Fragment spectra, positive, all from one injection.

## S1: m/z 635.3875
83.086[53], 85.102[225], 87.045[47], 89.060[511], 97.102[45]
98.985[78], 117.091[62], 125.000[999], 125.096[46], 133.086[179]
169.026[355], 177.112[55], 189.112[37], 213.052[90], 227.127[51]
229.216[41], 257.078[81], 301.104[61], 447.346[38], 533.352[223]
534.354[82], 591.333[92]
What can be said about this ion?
Low-mass fragments fit 117.091 C6H13O2+, 89.060 C4H9O2+, 85.102 C6H13+, 83.086 C6H11+. Possible markers: 89.060 (polyethylene glycol unit). Eluted at 295 s.

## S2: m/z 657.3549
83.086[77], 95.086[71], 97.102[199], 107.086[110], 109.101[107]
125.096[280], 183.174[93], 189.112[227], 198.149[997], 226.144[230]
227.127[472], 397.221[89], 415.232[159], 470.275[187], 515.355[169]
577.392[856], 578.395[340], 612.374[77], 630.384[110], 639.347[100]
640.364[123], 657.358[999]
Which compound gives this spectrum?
Mass differences fit H2O to 639.347, HPO3 to 577.392. Low-mass fragments fit 109.101 C8H13+, 107.086 C8H11+, 97.102 C7H13+, 95.086 C7H11+, 83.086 C6H11+. Eluted at 296 s.

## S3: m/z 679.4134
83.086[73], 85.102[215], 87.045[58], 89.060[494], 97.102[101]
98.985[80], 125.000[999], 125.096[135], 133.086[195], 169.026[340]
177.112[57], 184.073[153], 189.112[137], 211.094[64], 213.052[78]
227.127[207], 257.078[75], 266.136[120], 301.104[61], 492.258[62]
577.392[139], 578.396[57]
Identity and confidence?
Low-mass fragments fit 97.102 C7H13+, 89.060 C4H9O2+, 87.045 C4H7O2+, 85.102 C6H13+, 83.086 C6H11+. Possible markers: 89.060 (polyethylene glycol unit). Eluted at 297 s.

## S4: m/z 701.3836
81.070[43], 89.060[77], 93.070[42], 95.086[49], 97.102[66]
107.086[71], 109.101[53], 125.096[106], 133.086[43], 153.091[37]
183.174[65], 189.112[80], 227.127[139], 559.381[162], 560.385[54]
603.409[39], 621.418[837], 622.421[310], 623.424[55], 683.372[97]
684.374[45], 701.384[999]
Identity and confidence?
Ranked ion formulas (unconfirmed): C39H58O9P+ (90% of fragment height). Mass differences fit H2O to 683.372, HPO3 to 621.418. Low-mass fragments fit 109.101 C8H13+, 107.086 C8H11+, 97.102 C7H13+, 95.086 C7H11+, 89.060 C4H9O2+, 81.070 C6H9+. Eluted at 297 s.

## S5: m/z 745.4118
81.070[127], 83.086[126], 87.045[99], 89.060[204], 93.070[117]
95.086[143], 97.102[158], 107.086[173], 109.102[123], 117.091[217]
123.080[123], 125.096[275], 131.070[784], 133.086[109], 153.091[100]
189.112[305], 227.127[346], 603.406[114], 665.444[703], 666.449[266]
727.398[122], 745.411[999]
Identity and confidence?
Ranked ion formulas (unconfirmed): C41H61O12+ (91% of fragment height). Mass differences fit HPO3 to 665.444. Low-mass fragments fit 125.096 C8H13O+, 117.091 C6H13O2+, 109.102 C8H13+, 107.086 C8H11+, 97.102 C7H13+, 95.086 C7H11+, 93.070 C7H9+, 89.060 C4H9O2+, 87.045 C4H7O2+, 83.086 C6H11+, 81.070 C6H9+. Possible markers: 89.060 (polyethylene glycol unit). Eluted at 299 s.

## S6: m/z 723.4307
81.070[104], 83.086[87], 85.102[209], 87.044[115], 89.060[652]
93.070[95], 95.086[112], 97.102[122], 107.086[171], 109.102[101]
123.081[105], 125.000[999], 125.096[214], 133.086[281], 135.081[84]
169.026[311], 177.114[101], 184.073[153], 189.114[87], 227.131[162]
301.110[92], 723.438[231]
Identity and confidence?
Low-mass fragments fit 123.081 C8H11O+, 109.102 C8H13+, 107.086 C8H11+, 97.102 C7H13+, 95.086 C7H11+, 93.070 C7H9+, 89.060 C4H9O2+, 87.044 C4H7O2+, 85.102 C6H13+, 83.086 C6H11+, 81.070 C6H9+. Possible markers: 89.060 (polyethylene glycol unit). Eluted at 299 s.

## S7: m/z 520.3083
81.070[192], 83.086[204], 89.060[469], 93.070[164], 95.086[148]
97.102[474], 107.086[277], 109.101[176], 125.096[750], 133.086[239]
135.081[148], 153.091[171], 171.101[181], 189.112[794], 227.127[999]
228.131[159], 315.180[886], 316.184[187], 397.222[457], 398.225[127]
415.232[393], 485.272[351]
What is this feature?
Ion formula probably C25H46NO10+. Eluted at 300 s.
Assigned peaks: m/z 81.070 C6H9+ | m/z 83.086 C6H11+ | m/z 89.060 C4H9O2+ | m/z 93.070 C7H9+ | m/z 95.086 C7H11+ | m/z 97.102 C7H13+ | m/z 107.086 C8H11+ | m/z 109.101 C8H13+ | m/z 125.096 C8H13O+ | m/z 135.081 C9H11O+ | m/z 153.091 C9H13O2+ | m/z 171.101 C9H15O3+ | m/z 189.112 C9H17O4+ | m/z 227.127 C12H19O4+ | m/z 315.180 C16H27O6+ | m/z 415.232 C21H35O8+ (loss of C4H11NO2)

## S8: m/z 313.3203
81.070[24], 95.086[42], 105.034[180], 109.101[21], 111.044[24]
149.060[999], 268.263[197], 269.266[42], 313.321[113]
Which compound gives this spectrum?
Ion formula probably C19H41N2O+. Some main peaks are unassigned, so the spectrum may be mixed. Eluted at 300 s.

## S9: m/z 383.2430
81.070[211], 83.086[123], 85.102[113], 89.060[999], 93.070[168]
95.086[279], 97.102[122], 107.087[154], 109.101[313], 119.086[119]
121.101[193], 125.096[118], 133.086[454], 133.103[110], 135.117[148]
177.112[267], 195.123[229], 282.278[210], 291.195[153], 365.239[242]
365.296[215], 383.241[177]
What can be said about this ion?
Likely formula C21H34O6 ([M+H]+, ion C21H35O6+). Eluted at 302 s.
Assigned peaks: m/z 81.070 C6H9+ | m/z 83.086 C6H11+ | m/z 85.102 C6H13+ | m/z 93.070 C7H9+ | m/z 95.086 C7H11+ | m/z 97.102 C7H13+ | m/z 109.101 C8H13+ | m/z 119.086 C9H11+ | m/z 121.101 C9H13+ | m/z 125.096 C8H13O+ | m/z 135.117 C10H15+ | m/z 195.123 C8H19O5+ (loss of C13H16O) | m/z 291.195 C18H27O3+ (loss of C3H8O3) | m/z 383.241 C21H35O6+ precursor

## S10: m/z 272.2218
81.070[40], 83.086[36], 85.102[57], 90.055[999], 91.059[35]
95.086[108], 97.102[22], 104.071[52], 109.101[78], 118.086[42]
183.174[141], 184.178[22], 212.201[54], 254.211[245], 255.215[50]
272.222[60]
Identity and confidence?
Tentatively 3-(dodecanoylamino)propanoic acid, CCCCCCCCCCCC(=O)NCCC(=O)O or a related isomer (C15H29NO3, [M+H]+). Eluted at 303 s.
Chance of each structure for C15H29NO3 [M+H]+: 3-(dodecanoylamino)propanoic acid, CCCCCCCCCCCC(=O)NCCC(=O)O 70% | N-Dodecanoyl-N-methylglycine, CCCCCCCCCCCC(=O)N(C)CC(=O)O 3% | not listed 27%
Assigned peaks: m/z 81.070 C6H9+ (loss of C9H21NO3) | m/z 85.102 C6H13+ (loss of C9H17NO3) | m/z 90.055 C3H8NO2+ (loss of C12H22O) | m/z 95.086 C7H11+ (loss of C8H19NO3) | m/z 104.071 C4H10NO2+ (loss of C11H20O) | m/z 109.101 C8H13+ (loss of C7H17NO3) | m/z 118.086 C5H12NO2+ (loss of C10H18O) | m/z 183.174 C12H23O+ (loss of C3H7NO2) | m/z 212.201 C13H26NO+ (loss of C2H4O2) | m/z 254.211 C15H28NO2+ (loss of H2O) | m/z 272.222 C15H30NO3+ precursor

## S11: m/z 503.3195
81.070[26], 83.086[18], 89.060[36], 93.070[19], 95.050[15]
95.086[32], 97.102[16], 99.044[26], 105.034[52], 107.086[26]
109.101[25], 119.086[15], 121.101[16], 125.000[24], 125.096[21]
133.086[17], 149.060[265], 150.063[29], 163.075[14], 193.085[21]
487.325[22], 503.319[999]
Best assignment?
[M+Na]+ of C24H48O9; best candidate, uncertain: CCCCCCCCCC(=O)OCCOCCOCCOCCOCCOCCOCCO. Likely class: Fatty Acyls. This ion alone may not settle the call. Eluted at 307 s.
Assigned peaks: m/z 81.070 C6H9+ | m/z 83.086 C6H11+ | m/z 89.060 C4H9O2+ | m/z 93.070 C7H9+ | m/z 95.050 C6H7O+ | m/z 95.086 C7H11+ | m/z 97.102 C7H13+ | m/z 99.044 C5H7O2+ | m/z 105.034 C7H5O+ | m/z 107.086 C8H11+ | m/z 109.101 C8H13+ | m/z 119.086 C9H11+ | m/z 121.101 C9H13+ | m/z 125.096 C8H13O+ | m/z 149.060 C9H9O2+ | m/z 163.075 C10H11O2+ | m/z 193.085 C11H13O3+ | m/z 503.319 C24H48NaO9+ precursor

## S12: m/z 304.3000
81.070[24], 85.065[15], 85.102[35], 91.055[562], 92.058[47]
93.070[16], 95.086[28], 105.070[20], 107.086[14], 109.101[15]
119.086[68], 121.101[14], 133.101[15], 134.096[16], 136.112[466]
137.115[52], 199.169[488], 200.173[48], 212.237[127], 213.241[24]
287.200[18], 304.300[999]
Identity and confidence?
Likely formula C21H38N ([M]+, ion C21H38N+). Eluted at 307 s.
Chance of each structure for C21H38N [M]+: benzyl-dodecan-2-yl-dimethylazanium, CCCCCCCCCCC(C)[N+](C)(C)Cc1ccccc1 30% | Benzododecinium, CCCCCCCCCCCC[N+](C)(C)Cc1ccccc1 8% | not listed 62%
Assigned peaks: m/z 81.070 C6H9+ | m/z 85.102 C6H13+ | m/z 91.055 C7H7+ | m/z 95.086 C7H11+ | m/z 119.086 C9H11+ (loss of C12H27N) | m/z 136.112 C9H14N+ (loss of C12H24) | m/z 212.237 C14H30N+ (loss of C7H8) | m/z 304.300 C21H38N+ precursor

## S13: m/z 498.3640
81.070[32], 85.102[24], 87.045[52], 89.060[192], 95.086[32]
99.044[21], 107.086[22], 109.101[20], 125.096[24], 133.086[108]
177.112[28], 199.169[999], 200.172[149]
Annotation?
[M+NH4]+ of C24H48O9, probably CCCCCCCCCC(=O)OCCOCCOCCOCCOCCOCCOCCO. Likely class: Fatty Acyls. Eluted at 308 s.
Chance of each structure for C24H48O9 [M+NH4]+: CCCCCCCCCC(=O)OCCOCCOCCOCCOCCOCCOCCO 71% | not listed 29%
Assigned peaks: m/z 87.045 C4H7O2+ | m/z 89.060 C4H9O2+ (*CCOCCO) | m/z 199.169 C12H23O2+ (*CCOC(=O)CCCCCCCCC)

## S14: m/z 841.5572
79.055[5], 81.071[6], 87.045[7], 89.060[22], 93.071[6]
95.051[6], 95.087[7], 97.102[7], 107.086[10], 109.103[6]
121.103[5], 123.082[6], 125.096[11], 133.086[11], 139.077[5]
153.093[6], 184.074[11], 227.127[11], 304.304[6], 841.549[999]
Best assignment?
Low-mass fragments fit 125.096 C8H13O+, 107.086 C8H11+, 97.102 C7H13+, 89.060 C4H9O2+. Possible markers: 89.060 (polyethylene glycol unit). Eluted at 310 s.

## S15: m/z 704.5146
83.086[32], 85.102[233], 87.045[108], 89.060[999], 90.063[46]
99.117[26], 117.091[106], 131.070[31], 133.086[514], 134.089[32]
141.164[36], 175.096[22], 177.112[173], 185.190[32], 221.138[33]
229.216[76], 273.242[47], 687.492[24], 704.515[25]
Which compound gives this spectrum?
Tentatively CCCCCCCCCCOCCOCCOCCOCCOCCOCCOCCOCCOCCOCCOCCOCCO or a related isomer (C34H70O13, [M+NH4]+). Likely class: Organooxygen compounds. Eluted at 313 s.
Chance of each structure for C34H70O13 [M+NH4]+: CCCCCCCCCCOCCOCCOCCOCCOCCOCCOCCOCCOCCOCCOCCOCCO 54% | not listed 46%
Assigned peaks: m/z 85.102 C6H13+ | m/z 87.045 C4H7O2+ | m/z 89.060 C4H9O2+ | m/z 117.091 C6H13O2+ | m/z 177.112 C8H17O4+ | m/z 229.216 C14H29O2+ | m/z 273.242 C16H33O3+ | m/z 704.515 C34H74NO13+ precursor

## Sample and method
Source given for the study: environmental samples
MS platform: Q-Exactive
Preparation in this study: Swabs of environmental surfaces, extracted and analysed by untargeted LC-MS/MS on a Q-Exactive.
Setting: human habitat
Material: environmental swab
Study: MS Human Habitat Group 2
Repository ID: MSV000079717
